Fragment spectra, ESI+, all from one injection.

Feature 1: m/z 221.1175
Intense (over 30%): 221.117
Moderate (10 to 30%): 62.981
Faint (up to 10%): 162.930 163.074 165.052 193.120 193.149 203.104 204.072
Best ion formula, uncertain: C13H17O3+. This spectrum alone may not be enough to confirm it. Retention 76 s.

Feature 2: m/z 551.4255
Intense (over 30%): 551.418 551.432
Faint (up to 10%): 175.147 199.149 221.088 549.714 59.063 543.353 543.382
[M+H-H2O]+ of C40H56O2; best candidate, uncertain: Lutein, CC(C=CC=C(C)C=CC1=C(C)CC(O)CC1(C)C)=CC=CC=C(C)C=CC=C(C)C=CC1C(C)=CC(O)CC1(C)C. Retention 277 s.

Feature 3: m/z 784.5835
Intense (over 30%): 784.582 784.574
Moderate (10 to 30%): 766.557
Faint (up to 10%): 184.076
Ion C44H83NO8P+, likely [M+H]+ of C44H82NO8P; structure open. (p = 0.77). Retention 378 s.
Assigned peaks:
- 184.076 = C12H10NO+
- 784.582 = C44H83NO8P+ (precursor)

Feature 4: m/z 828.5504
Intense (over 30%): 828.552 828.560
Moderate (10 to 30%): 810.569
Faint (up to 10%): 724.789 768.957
Best ion formula, uncertain: C48H79NO8P+. This scan alone may not settle the call. Retention 411 s.

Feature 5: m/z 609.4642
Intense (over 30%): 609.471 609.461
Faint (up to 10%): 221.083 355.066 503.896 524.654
Best ion formula, uncertain: C32H67NO7P+. What was isolated is the M+1 isotope of that ion. Retention 428 s.

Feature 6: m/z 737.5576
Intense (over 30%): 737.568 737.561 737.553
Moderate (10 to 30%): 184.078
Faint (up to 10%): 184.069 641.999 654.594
Best ion formula, uncertain: C42H78N2O6P+. Retention 436 s.

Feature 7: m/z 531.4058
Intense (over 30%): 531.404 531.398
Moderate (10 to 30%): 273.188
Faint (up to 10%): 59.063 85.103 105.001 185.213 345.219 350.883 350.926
Best ion formula, uncertain: C30H59O5S+. This scan alone may not settle the call. Retention 437 s.

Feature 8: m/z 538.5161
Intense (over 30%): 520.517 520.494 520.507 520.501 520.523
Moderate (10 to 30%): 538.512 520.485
Reads as inorganic or metal-containing ion. (p = 0.65). Retention 644 s.

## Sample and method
Source: Homo sapiens
Preparation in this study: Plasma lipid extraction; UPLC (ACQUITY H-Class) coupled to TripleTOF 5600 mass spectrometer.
Clinical group: healthy control
Material: plasma
Dataset: Comparable plasma lipid changes in patients with high-grade cervical intraepithelial neoplasia and patients with cervical cancer
